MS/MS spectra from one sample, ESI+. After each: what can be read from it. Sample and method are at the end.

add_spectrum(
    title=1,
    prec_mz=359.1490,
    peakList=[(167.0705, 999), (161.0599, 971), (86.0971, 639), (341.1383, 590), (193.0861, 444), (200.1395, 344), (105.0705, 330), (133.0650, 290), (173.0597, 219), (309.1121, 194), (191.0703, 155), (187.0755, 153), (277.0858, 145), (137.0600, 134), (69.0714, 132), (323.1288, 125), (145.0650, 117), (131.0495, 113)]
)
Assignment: Losses from the precursor: H2O to 341.1383, 2 H2O to 323.1288. Low-mass fragments fit 137.0600 C8H9O2+, 105.0705 C8H9+, 86.0971 C5H12N+. Often a marker: 86.0971 (leucine or isoleucine immonium); isomers are possible. No confident formula. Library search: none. Collision energy 27.5.

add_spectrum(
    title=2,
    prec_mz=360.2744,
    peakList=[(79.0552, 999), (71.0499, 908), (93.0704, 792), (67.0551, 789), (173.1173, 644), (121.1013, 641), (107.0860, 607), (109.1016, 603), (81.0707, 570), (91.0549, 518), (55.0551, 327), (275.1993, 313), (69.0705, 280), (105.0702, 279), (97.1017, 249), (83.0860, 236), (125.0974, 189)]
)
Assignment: Ion C19H38NO5+, likely [M+NH4]+ of C19H34O5; structure open. Collision energy 27.5.
Peaks:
  173.1173 C9H17O3+
  125.0974 C8H13O+
  121.1013 C9H13+
  109.1016 C8H13+
  107.0860 C8H11+
  105.0702 C8H9+
  97.1017 C7H13+
  93.0704 C7H9+
  91.0549 C7H7+
  83.0860 C6H11+
  81.0707 C6H9+
  79.0552 C6H7+
  71.0499 C4H7O+
  69.0705 C5H9+
  67.0551 C5H7+
  55.0551 C4H7+

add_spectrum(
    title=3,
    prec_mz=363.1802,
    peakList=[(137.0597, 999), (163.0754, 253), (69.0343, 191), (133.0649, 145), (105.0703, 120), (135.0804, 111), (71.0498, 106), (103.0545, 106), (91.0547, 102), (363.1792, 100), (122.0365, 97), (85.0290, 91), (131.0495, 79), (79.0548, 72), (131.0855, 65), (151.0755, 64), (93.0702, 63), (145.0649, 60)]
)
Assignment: Likely Secoisolariciresinol, COc1cc(CC(CO)C(CO)Cc2ccc(O)c(OC)c2)ccc1O or a close isomer (C20H26O6, [M+H]+). Collision energy 27.5.
Peaks:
  363.1792 C20H27O6+ precursor
  163.0754 C10H11O2+
  151.0755 C9H11O2+
  145.0649 C10H9O+
  137.0597 C8H9O2+
  135.0804 C9H11O+
  133.0649 C9H9O+
  131.0855 C10H11+
  131.0495 C9H7O+
  105.0703 C8H9+
  103.0545 C8H7+
  93.0702 C7H9+
  91.0547 C7H7+
  85.0290 C4H5O2+
  79.0548 C6H7+
  71.0498 C4H7O+
  69.0343 C4H5O+
Ranked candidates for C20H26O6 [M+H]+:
  Secoisolariciresinol, COc1cc(CC(CO)C(CO)Cc2ccc(O)c(OC)c2)ccc1O, p=0.25
  none of these, p=0.75

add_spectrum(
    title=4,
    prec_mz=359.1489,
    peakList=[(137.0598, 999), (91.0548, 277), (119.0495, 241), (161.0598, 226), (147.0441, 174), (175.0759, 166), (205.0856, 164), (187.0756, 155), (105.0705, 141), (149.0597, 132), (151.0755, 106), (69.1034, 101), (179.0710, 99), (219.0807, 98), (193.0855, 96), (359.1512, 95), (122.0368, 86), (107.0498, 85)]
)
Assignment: [M+H-H2O]+ of C20H24O7; best candidate, uncertain: COc1cc(C(O)C(CO)Oc2ccc(C=CCO)cc2OC)ccc1O. Collision energy 27.5.
Peaks:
  359.1512 C20H23O6+ precursor
  205.0856 C12H13O3+
  193.0855 C11H13O3+
  187.0756 C12H11O2+
  179.0710 C10H11O3+
  175.0759 C11H11O2+
  161.0598 C10H9O2+
  151.0755 C9H11O2+
  149.0597 C9H9O2+
  147.0441 C9H7O2+
  137.0598 C8H9O2+
  119.0495 C8H7O+
  107.0498 C7H7O+
  105.0705 C8H9+
  91.0548 C7H7+
Ranked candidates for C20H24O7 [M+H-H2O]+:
  COc1cc(C(O)C(CO)Oc2ccc(C=CCO)cc2OC)ccc1O, p=0.57
  none of these, p=0.43

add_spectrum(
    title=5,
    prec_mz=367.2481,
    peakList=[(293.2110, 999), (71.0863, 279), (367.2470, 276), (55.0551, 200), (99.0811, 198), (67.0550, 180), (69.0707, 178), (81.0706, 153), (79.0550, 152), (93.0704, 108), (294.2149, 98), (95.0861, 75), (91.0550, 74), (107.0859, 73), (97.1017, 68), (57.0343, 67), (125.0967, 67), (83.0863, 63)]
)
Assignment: Best ion formula, uncertain: C21H35O5+. Collision energy 27.5.
Peaks:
  367.2470 C21H35O5+ precursor
  293.2110 C18H29O3+ loss of C3H6O2
  125.0967 C8H13O+
  107.0859 C8H11+
  99.0811 C6H11O+
  97.1017 C7H13+
  95.0861 C7H11+
  93.0704 C7H9+
  91.0550 C7H7+
  83.0863 C6H11+
  81.0706 C6H9+
  79.0550 C6H7+
  71.0863 C5H11+
  69.0707 C5H9+
  67.0550 C5H7+
  57.0343 C3H5O+
  55.0551 C4H7+

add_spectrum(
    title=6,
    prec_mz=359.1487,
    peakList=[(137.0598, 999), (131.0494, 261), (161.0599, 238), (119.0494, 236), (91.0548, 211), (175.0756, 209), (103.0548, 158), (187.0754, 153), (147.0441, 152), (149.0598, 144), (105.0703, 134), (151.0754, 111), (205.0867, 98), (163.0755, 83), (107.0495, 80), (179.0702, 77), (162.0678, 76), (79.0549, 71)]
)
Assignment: [M+H-H2O]+ of C20H24O7; best candidate, uncertain: COc1cc(C(O)C(CO)Oc2ccc(C=CCO)cc2OC)ccc1O. Collision energy 27.5.
Peaks:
  205.0867 C12H13O3+
  187.0754 C12H11O2+
  179.0702 C10H11O3+
  175.0756 C11H11O2+
  163.0755 C10H11O2+
  161.0599 C10H9O2+
  151.0754 C9H11O2+
  149.0598 C9H9O2+
  147.0441 C9H7O2+
  137.0598 C8H9O2+
  131.0494 C9H7O+
  119.0494 C8H7O+
  107.0495 C7H7O+
  105.0703 C8H9+
  103.0548 C8H7+
  91.0548 C7H7+
  79.0549 C6H7+
Ranked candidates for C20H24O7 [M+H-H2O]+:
  COc1cc(C(O)C(CO)Oc2ccc(C=CCO)cc2OC)ccc1O, p=0.57
  none of these, p=0.43

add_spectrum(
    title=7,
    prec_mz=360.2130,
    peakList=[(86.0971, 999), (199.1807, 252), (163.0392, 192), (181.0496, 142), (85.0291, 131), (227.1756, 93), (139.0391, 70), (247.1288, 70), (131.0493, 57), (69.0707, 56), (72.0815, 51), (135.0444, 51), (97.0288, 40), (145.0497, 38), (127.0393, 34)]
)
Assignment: Ion C16H30N3O6+, likely [M+H]+ of C16H29N3O6; structure open. Collision energy 27.5.
Peaks:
  247.1288 C10H19N2O5+
  227.1756 C12H23N2O2+
  199.1807 C11H23N2O+
  181.0496 C9H9O4+
  163.0392 C9H7O3+
  139.0391 C7H7O3+
  135.0444 C8H7O2+
  131.0493 C9H7O+
  97.0288 C5H5O2+
  86.0971 C5H12N+
  85.0291 C4H5O2+
  72.0815 C4H10N+
  69.0707 C5H9+
Ranked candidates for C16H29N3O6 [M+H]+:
  Ile-Ile-Asp, CCC(C)C(N)C(=O)NC(C(=O)NC(CC(=O)O)C(=O)O)C(C)CC, p=0.11
  Ile-Leu-Asp, CCC(C)C(N)C(=O)NC(CC(C)C)C(=O)NC(CC(=O)O)C(=O)O, p=0.09
  Leu-Ile-Asp, CCC(C)C(NC(=O)C(N)CC(C)C)C(=O)NC(CC(=O)O)C(=O)O, p=0.08
  Leu-Leu-Asp, CC(C)CC(N)C(=O)NC(CC(C)C)C(=O)NC(CC(=O)O)C(=O)O, p=0.06
  none of these, p=0.66

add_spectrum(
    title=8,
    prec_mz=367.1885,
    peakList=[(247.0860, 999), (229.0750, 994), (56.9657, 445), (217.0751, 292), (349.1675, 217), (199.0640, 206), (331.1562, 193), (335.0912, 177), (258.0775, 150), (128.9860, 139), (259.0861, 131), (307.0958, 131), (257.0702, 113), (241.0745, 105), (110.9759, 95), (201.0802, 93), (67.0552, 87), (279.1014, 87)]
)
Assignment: No confident formula. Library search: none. Collision energy 27.5.

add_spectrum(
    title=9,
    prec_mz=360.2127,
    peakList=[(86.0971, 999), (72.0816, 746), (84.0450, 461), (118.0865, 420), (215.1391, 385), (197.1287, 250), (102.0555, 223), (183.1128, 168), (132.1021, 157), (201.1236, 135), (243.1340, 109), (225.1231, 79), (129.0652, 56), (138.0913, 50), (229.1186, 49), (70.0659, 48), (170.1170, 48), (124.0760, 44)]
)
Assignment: [M+H]+ of C16H29N3O6; a weak lead is Glu-Val-Leu, CC(C)CC(NC(=O)C(NC(=O)C(N)CCC(=O)O)C(C)C)C(=O)O or something close to it. Collision energy 27.5.
Peaks:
  243.1340 C11H19N2O4+
  229.1186 C10H17N2O4+
  225.1231 C11H17N2O3+
  215.1391 C10H19N2O3+
  201.1236 C9H17N2O3+
  197.1287 C10H17N2O2+
  183.1128 C9H15N2O2+
  138.0913 C8H12NO+
  132.1021 C6H14NO2+
  129.0652 C5H9N2O2+
  124.0760 C7H10NO+
  118.0865 C5H12NO2+
  102.0555 C4H8NO2+
  86.0971 C5H12N+
  84.0450 C4H6NO+
  72.0816 C4H10N+
  70.0659 C4H8N+
Ranked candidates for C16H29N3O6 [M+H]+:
  Glu-Val-Ile, CCC(C)C(NC(=O)C(NC(=O)C(N)CCC(=O)O)C(C)C)C(=O)O, p=0.30
  Glu-Val-Leu, CC(C)CC(NC(=O)C(NC(=O)C(N)CCC(=O)O)C(C)C)C(=O)O, p=0.10
  none of these, p=0.60

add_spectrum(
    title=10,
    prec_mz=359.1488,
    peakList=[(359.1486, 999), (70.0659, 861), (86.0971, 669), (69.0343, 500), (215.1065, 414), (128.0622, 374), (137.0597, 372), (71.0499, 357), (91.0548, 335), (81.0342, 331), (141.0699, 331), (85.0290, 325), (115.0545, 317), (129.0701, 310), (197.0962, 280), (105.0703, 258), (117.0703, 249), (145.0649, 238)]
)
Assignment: Losses from the precursor: C6H10O5 to 197.0962. Low-mass fragments fit 141.0699 C11H9+, 129.0701 C10H9+, 117.0703 C9H9+, 115.0545 C9H7+, 105.0703 C8H9+, 91.0548 C7H7+, 86.0971 C5H12N+, 85.0290 C4H5O2+, 81.0342 C5H5O+. Often a marker: 91.0548 (benzyl or tropylium), 86.0971 (leucine or isoleucine immonium); isomers are possible. No confident formula. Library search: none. Collision energy 27.5.

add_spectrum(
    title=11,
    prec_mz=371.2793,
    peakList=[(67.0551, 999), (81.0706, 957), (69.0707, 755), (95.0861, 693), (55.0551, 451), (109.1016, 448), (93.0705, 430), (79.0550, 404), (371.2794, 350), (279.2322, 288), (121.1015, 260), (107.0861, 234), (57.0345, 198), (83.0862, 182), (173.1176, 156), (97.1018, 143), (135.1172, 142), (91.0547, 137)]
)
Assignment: The ion is C21H39O5+. Collision energy 27.5.
Peaks:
  371.2794 C21H39O5+ precursor
  279.2322 C18H31O2+ loss of C3H8O3
  173.1176 C9H17O3+
  135.1172 C10H15+
  121.1015 C9H13+
  109.1016 C8H13+
  107.0861 C8H11+
  97.1018 C7H13+
  95.0861 C7H11+
  93.0705 C7H9+
  91.0547 C7H7+
  83.0862 C6H11+
  81.0706 C6H9+
  79.0550 C6H7+
  69.0707 C5H9+
  67.0551 C5H7+
  57.0345 C3H5O+
  55.0551 C4H7+

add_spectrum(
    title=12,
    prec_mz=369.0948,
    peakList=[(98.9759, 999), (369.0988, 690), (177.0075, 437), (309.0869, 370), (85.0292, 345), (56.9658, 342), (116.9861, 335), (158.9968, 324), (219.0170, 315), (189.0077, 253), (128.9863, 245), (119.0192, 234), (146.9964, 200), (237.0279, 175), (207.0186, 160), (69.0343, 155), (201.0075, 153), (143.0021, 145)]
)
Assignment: No confident formula. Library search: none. Collision energy 27.5.

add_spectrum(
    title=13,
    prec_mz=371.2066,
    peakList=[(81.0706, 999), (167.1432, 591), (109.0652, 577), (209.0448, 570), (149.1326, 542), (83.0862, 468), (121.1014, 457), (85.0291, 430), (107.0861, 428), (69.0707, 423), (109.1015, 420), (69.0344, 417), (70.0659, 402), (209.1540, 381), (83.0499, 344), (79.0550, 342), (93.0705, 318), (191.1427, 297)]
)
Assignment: Losses from the precursor: C6H10O5 to 209.1540, C6H12O6 to 191.1427. Low-mass fragments fit 167.1432 C11H19O+, 149.1326 C11H17+, 121.1014 C9H13+, 109.1015 C8H13+, 109.0652 C7H9O+, 107.0861 C8H11+, 93.0705 C7H9+, 85.0291 C4H5O2+, 83.0862 C6H11+, 81.0706 C6H9+. No confident formula. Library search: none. Collision energy 27.5.

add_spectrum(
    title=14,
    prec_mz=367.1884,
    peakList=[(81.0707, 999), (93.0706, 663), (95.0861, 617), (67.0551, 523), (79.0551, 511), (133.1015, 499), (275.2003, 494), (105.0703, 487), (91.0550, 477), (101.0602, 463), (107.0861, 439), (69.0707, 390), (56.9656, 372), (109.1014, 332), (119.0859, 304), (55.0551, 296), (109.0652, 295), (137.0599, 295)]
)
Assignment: Low-mass fragments fit 133.1015 C10H13+, 119.0859 C9H11+, 109.1014 C8H13+, 109.0652 C7H9O+, 107.0861 C8H11+, 105.0703 C8H9+, 101.0602 C5H9O2+, 95.0861 C7H11+, 93.0706 C7H9+. No confident formula. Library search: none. Collision energy 27.5.

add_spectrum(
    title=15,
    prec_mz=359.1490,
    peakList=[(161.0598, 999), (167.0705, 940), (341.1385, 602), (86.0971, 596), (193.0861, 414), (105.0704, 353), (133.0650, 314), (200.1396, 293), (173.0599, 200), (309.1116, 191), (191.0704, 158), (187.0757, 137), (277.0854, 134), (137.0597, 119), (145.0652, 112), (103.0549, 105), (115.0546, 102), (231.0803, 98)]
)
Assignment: Losses from the precursor: H2O to 341.1385. Low-mass fragments fit 115.0546 C9H7+, 105.0704 C8H9+, 103.0549 C8H7+, 86.0971 C5H12N+. Often a marker: 86.0971 (leucine or isoleucine immonium); isomers are possible. No confident formula. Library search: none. Collision energy 27.5.

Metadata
Study organism: Platycodon grandiflorus
Mass spectrometer: Q Exactive
Study: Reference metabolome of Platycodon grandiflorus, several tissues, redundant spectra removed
